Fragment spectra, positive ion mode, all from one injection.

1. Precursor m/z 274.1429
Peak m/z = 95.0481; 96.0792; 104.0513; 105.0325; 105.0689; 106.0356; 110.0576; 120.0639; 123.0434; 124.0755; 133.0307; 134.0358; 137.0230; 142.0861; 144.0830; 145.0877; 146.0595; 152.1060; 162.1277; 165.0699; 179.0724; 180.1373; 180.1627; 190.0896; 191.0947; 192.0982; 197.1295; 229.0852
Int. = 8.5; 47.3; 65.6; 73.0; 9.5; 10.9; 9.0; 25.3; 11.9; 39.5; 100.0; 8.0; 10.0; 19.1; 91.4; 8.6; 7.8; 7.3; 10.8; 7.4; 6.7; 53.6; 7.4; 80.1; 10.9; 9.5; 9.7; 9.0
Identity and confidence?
Best ion formula, uncertain: C16H20NO3+. A better scan would help confirm this. Much of the strong signal is not assigned to this ion. RT 7.9 min.

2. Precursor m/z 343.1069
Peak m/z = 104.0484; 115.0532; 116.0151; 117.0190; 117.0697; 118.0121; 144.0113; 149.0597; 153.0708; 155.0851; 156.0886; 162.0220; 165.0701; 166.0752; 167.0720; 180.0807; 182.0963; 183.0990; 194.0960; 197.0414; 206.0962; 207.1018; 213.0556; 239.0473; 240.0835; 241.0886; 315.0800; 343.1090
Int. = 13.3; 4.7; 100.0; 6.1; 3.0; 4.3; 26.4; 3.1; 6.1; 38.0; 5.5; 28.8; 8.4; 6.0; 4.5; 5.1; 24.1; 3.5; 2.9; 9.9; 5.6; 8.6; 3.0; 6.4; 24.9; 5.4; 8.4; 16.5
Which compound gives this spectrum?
Best ion formula, uncertain: C18H19N2O3S+. (p = 0.57). RT 8.4 min.
Peak assignments: 104.0484 C7H6N+; 115.0532 C9H7+; 116.0151 C4H6NOS+; 144.0113 C5H6NO2S+; 155.0851 C12H11+; 162.0220 C5H8NO3S+; 180.0807 C13H10N+; 182.0963 C13H12N+; 197.0414 C13H9S+; 207.1018 C12H15O3+; 239.0473 C10H11N2O3S+; 240.0835 C15H14NS+; 315.0800 C16H15N2O3S+ (C2H4 lost); 343.1090 C18H19N2O3S+ (precursor)

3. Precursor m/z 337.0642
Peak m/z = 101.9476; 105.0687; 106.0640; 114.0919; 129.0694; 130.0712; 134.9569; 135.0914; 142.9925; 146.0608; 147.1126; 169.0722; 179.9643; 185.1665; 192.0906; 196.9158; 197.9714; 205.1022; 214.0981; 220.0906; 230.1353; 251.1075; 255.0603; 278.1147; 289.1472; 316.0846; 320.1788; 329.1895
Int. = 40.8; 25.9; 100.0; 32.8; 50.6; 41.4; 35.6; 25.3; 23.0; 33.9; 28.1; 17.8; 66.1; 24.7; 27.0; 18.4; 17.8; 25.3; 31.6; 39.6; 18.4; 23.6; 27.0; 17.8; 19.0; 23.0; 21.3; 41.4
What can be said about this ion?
Candidate ion formulas, none certain: C15H17N2O3S2+ (score 0.24, explains 78%). RT 8.0 min.

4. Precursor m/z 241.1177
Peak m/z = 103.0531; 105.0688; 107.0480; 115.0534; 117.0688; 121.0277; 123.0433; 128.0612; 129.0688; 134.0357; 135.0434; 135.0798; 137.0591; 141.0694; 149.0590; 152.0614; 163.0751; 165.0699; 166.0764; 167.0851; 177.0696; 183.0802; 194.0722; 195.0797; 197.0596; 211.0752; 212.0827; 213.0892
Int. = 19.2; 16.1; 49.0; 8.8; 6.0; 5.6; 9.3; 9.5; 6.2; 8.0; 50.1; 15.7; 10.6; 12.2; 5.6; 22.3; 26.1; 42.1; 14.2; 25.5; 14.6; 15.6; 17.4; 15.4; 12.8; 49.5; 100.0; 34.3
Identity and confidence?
Best ion formula, uncertain: C16H17O2+. May be an in-source fragment. (p = 0.70). RT 8.2 min.
Peak assignments: 103.0531 C8H7+; 105.0688 C8H9+; 107.0480 C7H7O+; 115.0534 C9H7+; 117.0688 C9H9+; 121.0277 C7H5O2+; 123.0433 C7H7O2+; 129.0688 C10H9+; 135.0434 C8H7O2+; 135.0798 C9H11O+; 137.0591 C8H9O2+; 141.0694 C11H9+; 149.0590 C9H9O2+ (C7H8 lost); 163.0751 C10H11O2+ (C6H6 lost); 165.0699 C13H9+ (C3H8O2 lost); 167.0851 C13H11+ (C3H6O2 lost); 177.0696 C14H9+ (C2H8O2 lost); 183.0802 C13H11O+ (C3H6O lost); 195.0797 C14H11O+ (C2H6O lost); 197.0596 C13H9O2+ (C3H8 lost); 211.0752 C14H11O2+ (C2H6 lost); 213.0892 C14H13O2+ (C2H4 lost)

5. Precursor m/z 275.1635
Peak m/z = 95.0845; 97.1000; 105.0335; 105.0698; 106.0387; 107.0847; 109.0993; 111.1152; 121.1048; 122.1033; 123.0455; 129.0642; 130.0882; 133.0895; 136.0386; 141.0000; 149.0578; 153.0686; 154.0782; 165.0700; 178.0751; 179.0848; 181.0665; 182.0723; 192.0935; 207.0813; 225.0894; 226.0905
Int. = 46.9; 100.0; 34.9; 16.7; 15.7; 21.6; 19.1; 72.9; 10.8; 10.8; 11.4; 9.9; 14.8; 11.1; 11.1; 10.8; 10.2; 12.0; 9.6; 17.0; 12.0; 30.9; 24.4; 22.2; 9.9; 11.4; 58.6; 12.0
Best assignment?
Best ion formula, uncertain: C17H23O3+. A better scan would help confirm this. (p = 0.83). RT 8.2 min.
Peak assignments: 95.0845 C7H11+; 97.1000 C7H13+; 105.0335 C7H5O+; 105.0698 C8H9+; 107.0847 C8H11+; 109.0993 C8H13+; 111.1152 C8H15+; 149.0578 C9H9O2+; 179.0848 C14H11+ (C3H12O3 lost)

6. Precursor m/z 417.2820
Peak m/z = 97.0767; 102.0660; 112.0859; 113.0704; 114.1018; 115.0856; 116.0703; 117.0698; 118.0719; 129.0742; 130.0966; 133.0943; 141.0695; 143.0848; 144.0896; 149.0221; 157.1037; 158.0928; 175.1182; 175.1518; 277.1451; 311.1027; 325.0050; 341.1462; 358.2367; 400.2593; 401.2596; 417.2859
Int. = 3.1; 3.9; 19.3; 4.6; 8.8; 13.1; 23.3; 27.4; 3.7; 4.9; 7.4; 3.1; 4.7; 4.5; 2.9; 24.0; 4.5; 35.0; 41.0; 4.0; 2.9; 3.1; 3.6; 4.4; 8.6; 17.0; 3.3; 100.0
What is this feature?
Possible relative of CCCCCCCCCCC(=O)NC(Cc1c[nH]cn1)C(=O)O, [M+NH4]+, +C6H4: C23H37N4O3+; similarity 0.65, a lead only. Candidate ion formulas, none certain: C23H37N4O3+ (score 0.53, explains 87%); C21H38N4NaO3+ (score 0.18, explains 94%). Assuming C23H37N4O3+: fragments: 400.2593 C23H34N3O3+, 358.2367 C22H32NO3+, 175.1182 C6H15N4O2+, 149.0221 C8H5O3+, 143.0848 C11H11+, 141.0695 C11H9+, 130.0966 C5H12N3O+, 117.0698 C9H9+, 116.0703 C5H10NO2+, 115.0856 C5H11N2O+, 114.1018 C5H12N3+, 113.0704 C5H9N2O+, 112.0859 C5H10N3+, 102.0660 C3H8N3O+, 97.0767 C5H9N2+. Neutral losses: NH3 to 400.2593. RT 8.3 min.

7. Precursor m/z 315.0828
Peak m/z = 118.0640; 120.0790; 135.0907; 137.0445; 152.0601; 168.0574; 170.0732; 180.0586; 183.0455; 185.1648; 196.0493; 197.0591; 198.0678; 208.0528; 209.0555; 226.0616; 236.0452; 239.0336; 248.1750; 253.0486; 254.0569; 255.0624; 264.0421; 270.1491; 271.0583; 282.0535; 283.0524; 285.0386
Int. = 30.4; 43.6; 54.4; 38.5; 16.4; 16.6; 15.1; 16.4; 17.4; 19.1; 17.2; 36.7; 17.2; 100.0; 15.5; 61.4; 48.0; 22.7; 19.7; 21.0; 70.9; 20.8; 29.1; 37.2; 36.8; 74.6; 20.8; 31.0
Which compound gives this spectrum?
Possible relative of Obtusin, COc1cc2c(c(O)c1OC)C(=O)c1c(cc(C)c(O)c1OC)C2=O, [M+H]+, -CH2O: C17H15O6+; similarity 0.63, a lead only. RT 8.0 min.

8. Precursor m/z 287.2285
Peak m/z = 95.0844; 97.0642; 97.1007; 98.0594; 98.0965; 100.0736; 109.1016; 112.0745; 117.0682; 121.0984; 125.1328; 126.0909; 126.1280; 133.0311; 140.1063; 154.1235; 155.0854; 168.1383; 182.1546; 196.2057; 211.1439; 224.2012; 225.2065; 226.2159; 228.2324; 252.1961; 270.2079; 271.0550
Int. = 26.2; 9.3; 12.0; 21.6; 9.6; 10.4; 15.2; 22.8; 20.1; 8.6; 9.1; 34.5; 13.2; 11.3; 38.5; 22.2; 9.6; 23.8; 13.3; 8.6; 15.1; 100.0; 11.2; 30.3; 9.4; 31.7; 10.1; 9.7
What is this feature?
Candidate ion formulas, none certain: C15H31N2O3+ (score 0.14, explains 92%). By mass alone: 126.1280 C8H16N+, 125.1328 C9H17+, 109.1016 C8H13+, 98.0965 C6H12N+. RT 8.0 min.

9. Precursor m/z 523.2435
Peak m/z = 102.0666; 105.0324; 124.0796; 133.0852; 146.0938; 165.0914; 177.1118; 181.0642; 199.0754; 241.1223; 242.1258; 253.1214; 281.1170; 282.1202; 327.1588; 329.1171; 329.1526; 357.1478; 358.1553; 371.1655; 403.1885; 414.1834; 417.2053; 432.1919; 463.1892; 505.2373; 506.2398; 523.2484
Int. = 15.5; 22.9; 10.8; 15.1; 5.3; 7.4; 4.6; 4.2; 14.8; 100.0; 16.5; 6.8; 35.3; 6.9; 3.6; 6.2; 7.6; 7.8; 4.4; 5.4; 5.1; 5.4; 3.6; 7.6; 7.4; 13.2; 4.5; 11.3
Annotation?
Candidate ion formulas, none certain: C26H39N2O7S+ (score 0.09, explains 95%). Neutral losses: H2O to 505.2373. RT 8.4 min.

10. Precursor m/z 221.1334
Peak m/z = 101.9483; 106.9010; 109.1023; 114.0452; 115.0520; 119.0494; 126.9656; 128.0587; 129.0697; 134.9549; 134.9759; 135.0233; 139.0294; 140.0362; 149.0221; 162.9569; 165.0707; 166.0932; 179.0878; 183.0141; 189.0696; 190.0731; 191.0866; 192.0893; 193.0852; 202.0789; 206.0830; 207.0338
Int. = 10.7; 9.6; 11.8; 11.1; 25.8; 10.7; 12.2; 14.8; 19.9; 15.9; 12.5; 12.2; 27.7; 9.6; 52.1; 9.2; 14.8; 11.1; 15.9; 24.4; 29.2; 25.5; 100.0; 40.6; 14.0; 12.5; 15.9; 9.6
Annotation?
Neutral losses: C3H6 to 179.0878, C4H8 to 165.0707. RT 8.3 min.

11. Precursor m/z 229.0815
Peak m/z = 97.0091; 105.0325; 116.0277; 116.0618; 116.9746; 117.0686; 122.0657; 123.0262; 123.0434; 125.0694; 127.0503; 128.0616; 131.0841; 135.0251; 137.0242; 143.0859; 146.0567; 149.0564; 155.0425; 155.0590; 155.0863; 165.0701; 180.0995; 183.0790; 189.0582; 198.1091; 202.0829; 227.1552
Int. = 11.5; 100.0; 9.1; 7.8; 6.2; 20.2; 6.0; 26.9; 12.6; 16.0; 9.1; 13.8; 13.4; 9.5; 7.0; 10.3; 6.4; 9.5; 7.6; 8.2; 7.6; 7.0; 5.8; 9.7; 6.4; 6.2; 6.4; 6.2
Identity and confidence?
Ion C14H13O3+, likely [M+H]+ of C14H12O3; structure open. A better scan would help confirm this. (p = 0.79). RT 8.4 min.
Peak assignments: 105.0325 C7H5O+; 117.0686 C9H9+; 123.0434 C7H7O2+; 131.0841 C10H11+ (C4H2O3 lost); 137.0242 C7H5O3+ (C7H8 lost); 143.0859 C11H11+ (C3H2O3 lost); 155.0863 C12H11+ (C2H2O3 lost); 165.0701 C13H9+ (CH2O2 + H2O lost); 183.0790 C13H11O+ (CH2O2 lost)

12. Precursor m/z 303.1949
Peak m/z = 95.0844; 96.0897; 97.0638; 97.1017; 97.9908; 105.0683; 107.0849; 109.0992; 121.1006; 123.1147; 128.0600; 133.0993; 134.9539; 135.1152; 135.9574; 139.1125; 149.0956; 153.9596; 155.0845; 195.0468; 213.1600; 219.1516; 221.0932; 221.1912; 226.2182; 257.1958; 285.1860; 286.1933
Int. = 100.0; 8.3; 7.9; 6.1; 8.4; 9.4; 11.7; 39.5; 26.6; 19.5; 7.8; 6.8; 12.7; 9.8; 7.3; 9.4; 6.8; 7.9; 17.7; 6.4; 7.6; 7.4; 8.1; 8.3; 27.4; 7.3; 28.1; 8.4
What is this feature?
Best ion formula, uncertain: C19H27O3+. A better scan would help confirm this. (p = 0.75). RT 8.3 min.
Peak assignments: 95.0844 C7H11+; 97.0638 C6H9O+; 97.1017 C7H13+; 105.0683 C8H9+; 107.0849 C8H11+; 109.0992 C8H13+; 121.1006 C9H13+; 123.1147 C9H15+; 133.0993 C10H13+; 135.1152 C10H15+; 139.1125 C9H15O+; 149.0956 C10H13O+; 155.0845 C12H11+; 221.1912 C15H25O+ (C4H2O2 lost); 285.1860 C19H25O2+ (H2O lost)

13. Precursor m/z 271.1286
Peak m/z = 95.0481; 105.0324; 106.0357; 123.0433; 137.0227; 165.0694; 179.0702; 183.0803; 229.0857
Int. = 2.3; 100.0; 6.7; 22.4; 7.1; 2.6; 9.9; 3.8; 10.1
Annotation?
Best ion formula, uncertain: C15H20NaO3+. (p = 0.51). RT 8.4 min.
Peak assignments: 105.0324 C7H5O+; 123.0433 C7H7O2+; 137.0227 C7H5O3+; 179.0702 C10H11O3+ (C5H9Na lost)

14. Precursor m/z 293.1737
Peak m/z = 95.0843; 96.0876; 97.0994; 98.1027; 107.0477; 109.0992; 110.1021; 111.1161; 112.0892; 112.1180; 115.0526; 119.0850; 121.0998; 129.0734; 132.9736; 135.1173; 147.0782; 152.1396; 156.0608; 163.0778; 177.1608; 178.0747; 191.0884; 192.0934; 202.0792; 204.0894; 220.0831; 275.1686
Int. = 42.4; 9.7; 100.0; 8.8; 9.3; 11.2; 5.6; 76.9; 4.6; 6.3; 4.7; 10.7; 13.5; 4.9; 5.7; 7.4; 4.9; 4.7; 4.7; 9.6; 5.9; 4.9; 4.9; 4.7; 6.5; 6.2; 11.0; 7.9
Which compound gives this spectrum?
Candidate ion formulas, none certain: C18H21N4+ (score 0.53, explains 64%). If right, neutral C18H20N4, [M+H]+. Assuming C18H21N4+: fragment formulas: 220.0831 C14H10N3+, 135.1173 C10H15+, 121.0998 C9H13+, 119.0850 C9H11+, 115.0526 C9H7+, 111.1161 C8H15+, 109.0992 C8H13+, 97.0994 C7H13+, 95.0843 C7H11+. RT 8.2 min.

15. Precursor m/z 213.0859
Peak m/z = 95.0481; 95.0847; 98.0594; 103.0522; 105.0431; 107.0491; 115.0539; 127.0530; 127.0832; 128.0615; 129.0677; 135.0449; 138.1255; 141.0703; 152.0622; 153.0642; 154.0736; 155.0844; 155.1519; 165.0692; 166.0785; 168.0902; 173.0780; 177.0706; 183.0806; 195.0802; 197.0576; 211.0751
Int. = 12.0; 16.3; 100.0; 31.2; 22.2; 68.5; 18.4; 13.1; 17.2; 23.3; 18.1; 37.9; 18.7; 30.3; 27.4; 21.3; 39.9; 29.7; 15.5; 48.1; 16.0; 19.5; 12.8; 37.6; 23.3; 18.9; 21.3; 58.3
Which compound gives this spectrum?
The ion at 107.0491 would be the monomer if this is a proton-bound dimer. Neutral losses: C2H4O2 to 153.0642. RT 8.2 min.

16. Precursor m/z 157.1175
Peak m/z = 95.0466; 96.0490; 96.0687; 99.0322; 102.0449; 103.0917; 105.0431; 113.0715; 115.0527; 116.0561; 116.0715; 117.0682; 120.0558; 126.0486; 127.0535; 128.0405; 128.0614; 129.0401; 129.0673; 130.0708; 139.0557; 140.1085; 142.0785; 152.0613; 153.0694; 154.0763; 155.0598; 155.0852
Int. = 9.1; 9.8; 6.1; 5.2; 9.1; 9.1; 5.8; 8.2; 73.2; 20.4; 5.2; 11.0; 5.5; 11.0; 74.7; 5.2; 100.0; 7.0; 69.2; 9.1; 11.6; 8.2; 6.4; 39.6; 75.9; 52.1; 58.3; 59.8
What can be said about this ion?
Unassigned. RT 8.3 min.

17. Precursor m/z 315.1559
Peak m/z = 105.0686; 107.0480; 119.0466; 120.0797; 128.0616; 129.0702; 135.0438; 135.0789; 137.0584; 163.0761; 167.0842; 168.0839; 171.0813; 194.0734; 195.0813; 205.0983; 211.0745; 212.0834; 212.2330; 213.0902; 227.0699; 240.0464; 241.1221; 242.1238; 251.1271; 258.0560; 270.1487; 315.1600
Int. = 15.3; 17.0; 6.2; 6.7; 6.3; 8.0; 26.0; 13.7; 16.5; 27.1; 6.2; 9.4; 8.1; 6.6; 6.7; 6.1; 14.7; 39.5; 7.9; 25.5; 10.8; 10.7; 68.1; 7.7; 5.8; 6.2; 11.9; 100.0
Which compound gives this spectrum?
Best ion formula, uncertain: C19H23O4+. (p = 0.61). RT 8.2 min.
Peak assignments: 105.0686 C8H9+; 107.0480 C7H7O+; 119.0466 C8H7O+; 129.0702 C10H9+; 135.0438 C8H7O2+; 135.0789 C9H11O+; 137.0584 C8H9O2+; 163.0761 C10H11O2+; 167.0842 C13H11+; 171.0813 C12H11O+; 195.0813 C14H11O+; 205.0983 C16H13+; 211.0745 C14H11O2+; 213.0902 C14H13O2+; 227.0699 C14H11O3+ (C5H12O lost); 241.1221 C16H17O2+ (C3H6O2 lost); 251.1271 C14H19O4+ (C5H4 lost); 315.1600 C19H23O4+ (precursor)

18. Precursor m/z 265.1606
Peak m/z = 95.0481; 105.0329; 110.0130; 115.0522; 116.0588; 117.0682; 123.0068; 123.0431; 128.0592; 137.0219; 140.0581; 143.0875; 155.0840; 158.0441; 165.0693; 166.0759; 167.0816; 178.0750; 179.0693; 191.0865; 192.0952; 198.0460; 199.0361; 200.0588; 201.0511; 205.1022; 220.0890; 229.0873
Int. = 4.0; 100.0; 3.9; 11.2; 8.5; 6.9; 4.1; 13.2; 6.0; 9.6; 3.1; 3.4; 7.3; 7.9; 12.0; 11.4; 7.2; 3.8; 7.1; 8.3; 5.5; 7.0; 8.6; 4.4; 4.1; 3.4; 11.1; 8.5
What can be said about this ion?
Candidate ion formulas, none certain: C12H25O6+ (score 0.10, explains 35%). RT 8.4 min.

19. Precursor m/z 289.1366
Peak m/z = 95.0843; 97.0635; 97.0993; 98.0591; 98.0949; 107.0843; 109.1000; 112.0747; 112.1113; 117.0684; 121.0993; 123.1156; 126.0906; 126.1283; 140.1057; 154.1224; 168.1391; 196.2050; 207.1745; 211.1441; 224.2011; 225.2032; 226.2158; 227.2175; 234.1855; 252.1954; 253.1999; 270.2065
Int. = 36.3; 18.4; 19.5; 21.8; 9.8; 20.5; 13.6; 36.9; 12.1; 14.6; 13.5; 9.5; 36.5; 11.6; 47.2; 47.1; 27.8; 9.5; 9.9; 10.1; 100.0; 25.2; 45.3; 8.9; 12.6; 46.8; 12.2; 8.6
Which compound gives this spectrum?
By mass alone: 168.1391 C10H18NO+, 126.1283 C8H16N+, 112.1113 C7H14N+, 98.0949 C6H12N+, 97.0993 C7H13+. RT 8.0 min.

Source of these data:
Organism or sample type: Photorhabdus or Xenorhabdus
Instrument: impact
Preparation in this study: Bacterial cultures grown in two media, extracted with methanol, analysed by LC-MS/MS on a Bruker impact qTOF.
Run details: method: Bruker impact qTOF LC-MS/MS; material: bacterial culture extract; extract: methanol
Title: PhotoXeno Thai screen
Repository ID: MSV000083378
